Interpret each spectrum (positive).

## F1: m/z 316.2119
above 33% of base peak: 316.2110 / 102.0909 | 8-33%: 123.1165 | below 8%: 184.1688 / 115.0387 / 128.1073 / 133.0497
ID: Ion C16H30NO5+, likely [M+H]+ of C16H29NO5; structure open. Likely class: Fatty Acyls. Confidence 0.90. Retention 0.7 min.
Peak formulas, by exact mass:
- 102.0909 = C5H12NO+
- 115.0387 = C5H7O3+
- 123.1165 = C9H15+
- 128.1073 = C7H14NO+
- 184.1688 = C11H22NO+
- 316.2110 = precursor
Ranked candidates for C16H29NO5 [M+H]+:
- COC(=O)CCC(=O)OCCN1C(C)(C)CC(O)CC1(C)C, p=0.06
- CC1(C)CC(OC(=O)CCCC(=O)O)CC(C)(C)N1CCO (in silico), p=0.03
- COC(=O)CCC(=O)OC1CC(C)(C)N(CCO)C(C)(C)C1 (in silico), p=0.03
- something else, p=0.88

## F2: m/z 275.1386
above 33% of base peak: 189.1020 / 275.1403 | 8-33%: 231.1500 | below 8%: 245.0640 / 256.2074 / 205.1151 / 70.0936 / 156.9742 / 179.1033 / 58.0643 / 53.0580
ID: Tentative composition C15H19N2O3+. Confidence 0.74. Retention 8.3 min.
Peak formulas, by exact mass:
- 58.0643 = C3H8N+
- 189.1020 = C11H13N2O+ (C4H6O2 lost)
- 275.1403 = precursor
Ranked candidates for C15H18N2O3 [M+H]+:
- 2-(1-benzyl-4-methylpyrazol-3-yl)oxy-2-methylpropanoic acid, Cc1cn(Cc2ccccc2)nc1OC(C)(C)C(=O)O, p=0.12
- something else, p=0.88

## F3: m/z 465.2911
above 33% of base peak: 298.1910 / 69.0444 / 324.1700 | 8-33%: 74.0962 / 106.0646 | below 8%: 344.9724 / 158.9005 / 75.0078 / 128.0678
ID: Formula: undetermined. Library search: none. Retention 8.4 min.

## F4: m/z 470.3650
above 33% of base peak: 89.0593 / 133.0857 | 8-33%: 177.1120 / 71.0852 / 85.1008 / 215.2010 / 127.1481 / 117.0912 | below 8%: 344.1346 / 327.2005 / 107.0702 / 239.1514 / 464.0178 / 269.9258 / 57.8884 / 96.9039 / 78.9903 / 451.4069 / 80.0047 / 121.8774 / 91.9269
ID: Formula: undetermined. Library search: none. Retention 9.1 min.

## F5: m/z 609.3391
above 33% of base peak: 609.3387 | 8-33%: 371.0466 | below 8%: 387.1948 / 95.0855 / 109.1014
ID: Composition C34H50NaO8+; not identified further. Another ion of the same compound would help confirm this. Retention 11.6 min.

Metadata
Acquired on: LTQ Orbitrap Elite
This injection: run type: blank
Project: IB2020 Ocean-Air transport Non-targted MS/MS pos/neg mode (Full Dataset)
